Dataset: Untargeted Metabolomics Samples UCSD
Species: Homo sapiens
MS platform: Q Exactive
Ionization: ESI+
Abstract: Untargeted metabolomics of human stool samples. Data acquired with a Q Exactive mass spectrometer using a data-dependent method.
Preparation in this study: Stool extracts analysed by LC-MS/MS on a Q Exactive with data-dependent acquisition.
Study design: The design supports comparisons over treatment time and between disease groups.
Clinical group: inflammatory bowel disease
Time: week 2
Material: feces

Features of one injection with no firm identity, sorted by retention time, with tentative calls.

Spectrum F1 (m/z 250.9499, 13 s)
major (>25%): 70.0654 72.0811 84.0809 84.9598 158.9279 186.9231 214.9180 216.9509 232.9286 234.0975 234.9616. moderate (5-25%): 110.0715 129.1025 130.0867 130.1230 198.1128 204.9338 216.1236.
No formula scored well. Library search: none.

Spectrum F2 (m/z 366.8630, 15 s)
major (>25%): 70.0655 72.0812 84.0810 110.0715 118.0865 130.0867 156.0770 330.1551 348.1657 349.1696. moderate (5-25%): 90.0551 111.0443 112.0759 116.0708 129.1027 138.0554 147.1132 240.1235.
By mass alone: 156.0770 C6H10N3O2+, 147.1132 C6H15N2O2+, 138.0554 C7H8NO2+, 130.0867 C6H12NO2+, 129.1027 C6H13N2O+, 118.0865 C5H12NO2+, 116.0708 C5H10NO2+, 112.0759 C6H10NO+, 111.0443 C6H7O2+, 110.0715 C5H8N3+, 90.0551 C3H8NO2+, 84.0810 C5H10N+, 72.0812 C4H10N+, 70.0655 C4H8N+. No formula scored well. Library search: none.

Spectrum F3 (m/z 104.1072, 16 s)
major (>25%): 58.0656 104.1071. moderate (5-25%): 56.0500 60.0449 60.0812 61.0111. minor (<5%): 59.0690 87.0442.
[M]+ of C5H14NO, probably Choline, C[N+](C)(C)CCO. (p = 0.89).
Peak formulas, by exact mass: 56.0500 C3H6N+ loss of C2H8O; 58.0656 C3H8N+ dimethyliminium; 60.0449 C2H6NO+ loss of C3H8; 60.0812 C3H10N+ protonated trimethylamine; 104.1071 precursor
Chance of each structure for C5H14NO [M]+: Choline, C[N+](C)(C)CCO, p=0.89; not listed, p=0.11

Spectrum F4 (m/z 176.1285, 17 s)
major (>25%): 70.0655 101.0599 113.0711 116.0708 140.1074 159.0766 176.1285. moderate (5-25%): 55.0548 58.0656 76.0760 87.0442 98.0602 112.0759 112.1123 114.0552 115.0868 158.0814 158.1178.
Ion C8H18NO3+, likely [M+H]+ of C8H17NO3; structure open. (p = 0.99).
Peak formulas, by exact mass: 55.0548 C4H7+ loss of C4H11NO3; 58.0656 C3H8N+ loss of C5H10O3; 70.0655 C4H8N+ loss of C4H10O3; 76.0760 C3H10NO+ loss of C5H8O2; 87.0442 C4H7O2+ loss of C4H11NO; 98.0602 C5H8NO+ loss of C3H10O2; 101.0599 C5H9O2+ loss of C3H9NO; 112.0759 C6H10NO+ loss of C2H8O2; 112.1123 C7H14N+ loss of CH2O2 + H2O; 114.0552 C5H8NO2+ loss of C3H10O; 116.0708 C5H10NO2+ loss of C3H8O; 140.1074 C8H14NO+ loss of 2 H2O; 158.1178 C8H16NO2+ loss of H2O; 176.1285 precursor
Chance of each structure for C8H17NO3 [M+H]+: 5-(2-hydroxypropylamino)pentanoic acid, CC(O)CNCCCCC(=O)O, p=0.24; 5-(3-hydroxypropylamino)pentanoic acid, O=C(O)CCCCNCCCO, p=0.04; not listed, p=0.72

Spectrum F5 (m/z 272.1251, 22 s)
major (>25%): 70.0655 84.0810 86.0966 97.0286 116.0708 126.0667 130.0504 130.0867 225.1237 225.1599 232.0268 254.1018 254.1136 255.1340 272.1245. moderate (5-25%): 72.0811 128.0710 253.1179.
Tentative composition C11H18N3O5+. (p = 0.76).
Peak formulas, by exact mass: 70.0655 C4H8N+; 72.0811 C4H10N+; 84.0810 C5H10N+ loss of C6H8N2O5; 86.0966 C5H12N+ loss of C6H6N2O5; 97.0286 C5H5O2+ loss of C6H13N3O3; 116.0708 C5H10NO2+ loss of C6H8N2O3; 126.0667 C5H8N3O+ loss of C6H10O4; 128.0710 C6H10NO2+ loss of C5H8N2O3; 130.0504 C5H8NO3+ loss of C6H10N2O2; 130.0867 C6H12NO2+ loss of C5H6N2O3; 254.1136 C11H16N3O4+ loss of H2O; 272.1245 precursor

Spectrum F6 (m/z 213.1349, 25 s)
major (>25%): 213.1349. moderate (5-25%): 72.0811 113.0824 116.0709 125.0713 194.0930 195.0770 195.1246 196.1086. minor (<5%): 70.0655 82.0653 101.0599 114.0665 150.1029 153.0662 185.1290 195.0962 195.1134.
Ion C9H17N4O2+, likely [M+H]+ of C9H16N4O2; structure open. (p = 0.85).
Peak formulas, by exact mass: 70.0655 C4H8N+ loss of C5H9N3O2; 72.0811 C4H10N+ loss of C5H7N3O2; 82.0653 C5H8N+ loss of C4H9N3O2; 101.0599 C5H9O2+ loss of C4H8N4; 113.0824 C4H9N4+ loss of C5H8O2; 114.0665 C4H8N3O+ loss of C5H9NO; 116.0709 C5H10NO2+ loss of C4H7N3; 125.0713 C6H9N2O+ loss of C3H8N2O; 150.1029 C8H12N3+ loss of CH5NO2; 153.0662 C7H9N2O2+ loss of C2H8N2; 195.1246 C9H15N4O+ loss of H2O; 196.1086 C9H14N3O2+ loss of NH3; 213.1349 precursor

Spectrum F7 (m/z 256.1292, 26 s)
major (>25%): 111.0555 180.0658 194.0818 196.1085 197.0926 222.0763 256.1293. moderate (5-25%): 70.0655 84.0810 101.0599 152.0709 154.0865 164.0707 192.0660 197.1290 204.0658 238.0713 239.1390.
The ion is C11H18N3O4+. (p = 0.99).
Peak formulas, by exact mass: 70.0655 C4H8N+ loss of C7H10N2O4; 84.0810 C5H10N+ loss of C6H8N2O4; 101.0599 C5H9O2+ loss of C6H9N3O2; 111.0555 C5H7N2O+ loss of C6H11NO3; 152.0709 C8H10NO2+ loss of C3H8N2O2; 154.0865 C8H12NO2+ loss of C3H6N2O2; 164.0707 C9H10NO2+ loss of C2H8N2O2; 180.0658 C9H10NO3+ loss of C2H8N2O; 192.0660 C10H10NO3+ loss of CH8N2O; 194.0818 C10H12NO3+ loss of CH6N2O; 196.1085 C9H14N3O2+ loss of C2H4O2; 197.0926 C9H13N2O3+ loss of C2H5NO; 197.1290 C10H17N2O2+ loss of CHNO2; 256.1293 precursor

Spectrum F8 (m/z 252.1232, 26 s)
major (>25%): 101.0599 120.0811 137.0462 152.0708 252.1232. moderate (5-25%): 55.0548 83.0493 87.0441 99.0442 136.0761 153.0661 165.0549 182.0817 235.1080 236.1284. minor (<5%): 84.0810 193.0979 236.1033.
Ion C13H18NO4+, likely [M+H]+ of C13H17NO4; structure open. (p = 0.89).
Peak formulas, by exact mass: 55.0548 C4H7+ loss of C9H11NO4; 83.0493 C5H7O+ loss of C8H11NO3; 84.0810 C5H10N+ loss of C8H8O4; 87.0441 C4H7O2+ loss of C9H11NO2; 99.0442 C5H7O2+ loss of C8H11NO2; 101.0599 C5H9O2+ loss of C8H9NO2; 120.0811 C8H10N+ loss of C5H8O4; 136.0761 C8H10NO+ loss of C5H8O3; 152.0708 C8H10NO2+ loss of C5H8O2; 165.0549 C9H9O3+ loss of C4H9NO; 182.0817 C9H12NO3+ loss of C4H6O; 252.1232 precursor

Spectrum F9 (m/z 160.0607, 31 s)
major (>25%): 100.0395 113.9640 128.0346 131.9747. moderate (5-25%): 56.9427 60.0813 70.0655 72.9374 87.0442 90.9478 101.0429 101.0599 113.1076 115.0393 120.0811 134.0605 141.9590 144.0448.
Ion C6H10NO4+, likely [M+H]+ of C6H9NO4; structure open.

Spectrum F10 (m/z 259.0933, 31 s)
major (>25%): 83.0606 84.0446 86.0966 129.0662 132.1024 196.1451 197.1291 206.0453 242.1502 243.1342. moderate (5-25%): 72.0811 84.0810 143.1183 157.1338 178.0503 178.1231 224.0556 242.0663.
Tentative composition C10H15N2O6+. (p = 0.77).
Peak formulas, by exact mass: 72.0811 C4H10N+ loss of C6H5NO6; 83.0606 C4H7N2+ loss of C6H8O6; 84.0446 C4H6NO+ loss of C6H9NO5; 84.0810 C5H10N+ loss of C5H5NO6; 86.0966 C5H12N+ loss of C5H3NO6; 129.0662 C5H9N2O2+ loss of C5H6O4; 143.1183 C7H15N2O+ loss of C3O5; 178.0503 C9H8NO3+ loss of CH7NO3; 206.0453 C10H8NO4+ loss of 2 H2O + NH3; 224.0556 C10H10NO5+ loss of H2O + NH3; 242.0663 C10H12NO6+ loss of NH3

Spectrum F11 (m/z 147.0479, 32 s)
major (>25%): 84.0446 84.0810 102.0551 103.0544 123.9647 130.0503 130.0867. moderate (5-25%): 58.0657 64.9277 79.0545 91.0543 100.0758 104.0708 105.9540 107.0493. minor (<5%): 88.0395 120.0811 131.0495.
By mass alone: 84.0446 C4H6NO+. No formula scored well. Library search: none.

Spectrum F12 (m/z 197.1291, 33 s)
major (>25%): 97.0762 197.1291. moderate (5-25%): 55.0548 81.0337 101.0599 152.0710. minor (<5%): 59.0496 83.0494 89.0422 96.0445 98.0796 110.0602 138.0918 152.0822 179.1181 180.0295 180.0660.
Tentative composition C10H17N2O2+. (p = 0.59).
Peak formulas, by exact mass: 55.0548 C4H7+ loss of C6H10N2O2; 81.0337 C5H5O+ loss of C5H12N2O; 83.0494 C5H7O+ loss of C5H10N2O; 96.0445 C5H6NO+ loss of C5H11NO; 97.0762 C5H9N2+ loss of C5H8O2; 101.0599 C5H9O2+ loss of C5H8N2; 110.0602 C6H8NO+ loss of C4H9NO; 138.0918 C8H12NO+ loss of C2H5NO; 152.0710 C8H10NO2+ loss of C2H7N; 179.1181 C10H15N2O+ loss of H2O; 197.1291 precursor

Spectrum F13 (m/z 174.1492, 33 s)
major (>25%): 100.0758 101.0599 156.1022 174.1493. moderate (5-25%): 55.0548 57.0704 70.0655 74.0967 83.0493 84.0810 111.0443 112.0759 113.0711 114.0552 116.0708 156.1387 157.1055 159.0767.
Ion C9H20NO2+, likely [M+H]+ of C9H19NO2; structure open. (p = 0.95).
Peak formulas, by exact mass: 55.0548 C4H7+ loss of C5H13NO2; 57.0704 C4H9+ loss of C5H11NO2; 70.0655 C4H8N+ loss of C5H12O2; 74.0967 C4H12N+ loss of C5H8O2; 83.0493 C5H7O+ loss of C4H13NO; 84.0810 C5H10N+ loss of C4H10O2; 100.0758 C5H10NO+ loss of C4H10O; 101.0599 C5H9O2+ loss of C4H11N; 112.0759 C6H10NO+ loss of C3H10O; 116.0708 C5H10NO2+ loss of C4H10; 156.1387 C9H18NO+ loss of H2O; 174.1493 precursor

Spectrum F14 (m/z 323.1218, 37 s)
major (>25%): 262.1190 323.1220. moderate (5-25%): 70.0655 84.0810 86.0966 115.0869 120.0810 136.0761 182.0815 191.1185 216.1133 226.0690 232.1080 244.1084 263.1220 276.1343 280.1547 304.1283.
Tentative composition C13H20N2NaO6+. Another ion of the same compound would help confirm this.

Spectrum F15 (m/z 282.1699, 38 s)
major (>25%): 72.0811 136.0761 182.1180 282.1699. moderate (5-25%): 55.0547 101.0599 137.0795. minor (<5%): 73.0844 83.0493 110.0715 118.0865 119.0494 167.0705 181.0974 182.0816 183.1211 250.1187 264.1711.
Tentative formulas, best first: C15H24NO4+ (73% of fragment height). Assuming C15H24NO4+: assigned ions: 182.1180 C10H16NO2+, 182.0816 C9H12NO3+, 167.0705 C9H11O3+, 136.0761 C8H10NO+, 119.0494 C8H7O+, 118.0865 C5H12NO2+, 101.0599 C5H9O2+, 83.0493 C5H7O+, 72.0811 C4H10N+, 55.0547 C4H7+. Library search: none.

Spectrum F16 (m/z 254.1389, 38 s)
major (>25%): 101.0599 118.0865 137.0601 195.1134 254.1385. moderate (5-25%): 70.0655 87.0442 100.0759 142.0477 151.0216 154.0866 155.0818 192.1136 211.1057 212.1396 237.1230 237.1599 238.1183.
Ion C13H20NO4+, likely [M+H]+ of C13H19NO4; structure open. (p = 0.89).
Peak formulas, by exact mass: 70.0655 C4H8N+ loss of C9H12O4; 87.0442 C4H7O2+ loss of C9H13NO2; 100.0759 C5H10NO+ loss of C8H10O3; 101.0599 C5H9O2+ loss of C8H11NO2; 118.0865 C5H12NO2+ loss of C8H8O2; 137.0601 C8H9O2+ loss of C5H11NO2; 154.0866 C8H12NO2+ loss of C5H8O2; 254.1385 precursor

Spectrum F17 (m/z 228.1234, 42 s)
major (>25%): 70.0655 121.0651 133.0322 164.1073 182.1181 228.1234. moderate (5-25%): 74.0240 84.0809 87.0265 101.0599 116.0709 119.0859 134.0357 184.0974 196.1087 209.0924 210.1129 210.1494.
Tentative composition C11H18NO4+. Another ion of the same compound would help confirm this. (p = 0.89).
Peak formulas, by exact mass: 70.0655 C4H8N+ loss of C7H10O4; 74.0240 C2H4NO2+ loss of C9H14O2; 84.0809 C5H10N+ loss of C6H8O4; 101.0599 C5H9O2+ loss of C6H9NO2; 116.0709 C5H10NO2+ loss of C6H8O2; 119.0859 C9H11+ loss of C2H7NO4; 121.0651 C8H9O+ loss of C3H9NO3; 164.1073 C10H14NO+ loss of CH2O2 + H2O; 182.1181 C10H16NO2+ loss of CH2O2; 184.0974 C9H14NO3+ loss of C2H4O; 210.1129 C11H16NO3+ loss of H2O; 228.1234 precursor

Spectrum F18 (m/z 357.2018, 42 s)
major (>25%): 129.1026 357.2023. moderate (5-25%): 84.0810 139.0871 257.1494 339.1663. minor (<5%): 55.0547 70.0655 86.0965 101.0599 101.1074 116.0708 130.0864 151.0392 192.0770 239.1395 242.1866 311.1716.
By mass alone: 139.0871 C7H11N2O+, 130.0864 C6H12NO2+, 129.1026 C6H13N2O+, 116.0708 C5H10NO2+, 101.1074 C5H13N2+, 101.0599 C5H9O2+, 86.0965 C5H12N+, 84.0810 C5H10N+, 70.0655 C4H8N+, 55.0547 C4H7+. Tentative formulas, best first: C17H29N2O6+ (76% of fragment height). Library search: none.

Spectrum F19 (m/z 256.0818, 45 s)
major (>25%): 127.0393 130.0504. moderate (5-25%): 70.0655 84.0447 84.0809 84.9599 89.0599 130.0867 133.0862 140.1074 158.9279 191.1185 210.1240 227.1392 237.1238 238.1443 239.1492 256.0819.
Ion C11H14NO6+, likely [M+H]+ of C11H13NO6; structure open. Likely class: Carboxylic acids and derivatives. (p = 0.83).
Peak formulas, by exact mass: 70.0655 C4H8N+ loss of C7H6O6; 84.0447 C4H6NO+ loss of C7H8O5; 84.0809 C5H10N+ loss of C6H4O6; 89.0599 C4H9O2+ loss of C7H5NO4; 127.0393 C6H7O3+ loss of C5H7NO3; 130.0504 C5H8NO3+ loss of C6H6O3; 140.1074 C8H14NO+ loss of C3O5; 256.0819 precursor
Chance of each structure for C11H13NO6 [M+H]+: Cc1occc(=O)c1OC(=O)CCC(N)C(=O)O (in silico), p=0.13; not listed, p=0.87

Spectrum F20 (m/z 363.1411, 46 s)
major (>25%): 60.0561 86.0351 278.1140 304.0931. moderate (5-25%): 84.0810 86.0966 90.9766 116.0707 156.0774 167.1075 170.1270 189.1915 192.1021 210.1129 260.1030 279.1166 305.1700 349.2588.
By mass alone: 167.1075 C10H15O2+, 156.0774 C6H10N3O2+, 116.0707 C5H10NO2+, 86.0966 C5H12N+, 84.0810 C5H10N+. Tentative formulas, best first: C15H19N6O5+ (79% of fragment height). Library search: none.

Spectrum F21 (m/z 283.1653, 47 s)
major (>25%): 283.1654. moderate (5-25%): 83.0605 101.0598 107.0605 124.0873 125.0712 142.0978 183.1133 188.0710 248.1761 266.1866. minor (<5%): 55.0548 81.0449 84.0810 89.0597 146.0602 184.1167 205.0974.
Tentative composition C14H23N2O4+. A better scan would help confirm this. (p = 0.76).
Peak formulas, by exact mass: 55.0548 C4H7+; 81.0449 C4H5N2+; 83.0605 C4H7N2+; 84.0810 C5H10N+ loss of C9H13NO4; 101.0598 C5H9O2+ loss of C9H14N2O2; 107.0605 C6H7N2+ loss of C8H16O4; 125.0712 C6H9N2O+ loss of C8H14O3; 146.0602 C9H8NO+ loss of C5H15NO3; 183.1133 C9H15N2O2+ loss of C5H8O2; 188.0710 C11H10NO2+ loss of C3H13NO2; 205.0974 C11H13N2O2+ loss of C3H10O2; 283.1654 precursor
Chance of each structure for C14H22N2O4 [M+H]+: COc1cc(CCC(=O)NCC(O)CCN)ccc1O (in silico), p=0.12; not listed, p=0.88

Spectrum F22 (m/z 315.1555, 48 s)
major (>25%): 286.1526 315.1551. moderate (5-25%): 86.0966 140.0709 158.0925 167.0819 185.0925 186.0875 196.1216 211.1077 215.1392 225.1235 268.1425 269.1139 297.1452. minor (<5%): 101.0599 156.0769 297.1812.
Tentative composition C14H23N2O6+. (p = 0.81).
Peak formulas, by exact mass: 86.0966 C5H12N+; 101.0599 C5H9O2+; 140.0709 C7H10NO2+ loss of C7H13NO4; 167.0819 C8H11N2O2+ loss of C6H12O4; 185.0925 C8H13N2O3+ loss of C6H10O3; 196.1216 C10H16N2O2+•; 211.1077 C10H15N2O3+ loss of C4H8O3; 215.1392 C10H19N2O3+ loss of C4H4O3; 225.1235 C11H17N2O3+ loss of C3H6O3; 268.1425 C13H20N2O4+•; 269.1139 C12H17N2O5+ loss of C2H6O; 286.1526 C13H22N2O5+•; 297.1452 C14H21N2O5+ loss of H2O; 315.1551 precursor

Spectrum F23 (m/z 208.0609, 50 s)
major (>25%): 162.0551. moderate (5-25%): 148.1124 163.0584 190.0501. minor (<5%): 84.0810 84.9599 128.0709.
Ion C10H10NO4+, likely [M+H]+ of C10H9NO4; structure open. (p = 0.89).
Peak formulas, by exact mass: 162.0551 C9H8NO2+ loss of CH2O2; 190.0501 C10H8NO3+ loss of H2O

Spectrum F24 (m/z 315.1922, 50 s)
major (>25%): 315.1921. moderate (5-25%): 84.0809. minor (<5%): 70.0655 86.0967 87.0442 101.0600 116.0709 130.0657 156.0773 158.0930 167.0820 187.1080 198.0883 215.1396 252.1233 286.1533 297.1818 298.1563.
Losses from the precursor: H2O to 297.1818. Tentative formulas, best first: C15H27N2O5+ (81% of fragment height). The first would be C15H26N2O5 as [M+H]+. Assuming C15H27N2O5+: fragment formulas: 297.1818 C15H25N2O4+, 252.1233 C13H18NO4+, 215.1396 C10H19N2O3+, 187.1080 C8H15N2O3+, 167.0820 C8H11N2O2+, 130.0657 C9H8N+, 116.0709 C5H10NO2+, 101.0600 C5H9O2+, 87.0442 C4H7O2+, 86.0967 C5H12N+, 84.0809 C5H10N+, 70.0655 C4H8N+. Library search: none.

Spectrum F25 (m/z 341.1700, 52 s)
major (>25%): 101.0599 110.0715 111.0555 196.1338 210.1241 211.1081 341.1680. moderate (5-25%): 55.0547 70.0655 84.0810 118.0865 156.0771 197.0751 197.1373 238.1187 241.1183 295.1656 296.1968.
Losses from the precursor: CH2O2 to 295.1656. By mass alone: 156.0771 C6H10N3O2+, 118.0865 C5H12NO2+, 111.0555 C5H7N2O+, 110.0715 C5H8N3+, 101.0599 C5H9O2+, 84.0810 C5H10N+, 70.0655 C4H8N+, 55.0547 C4H7+. No formula scored well. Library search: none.
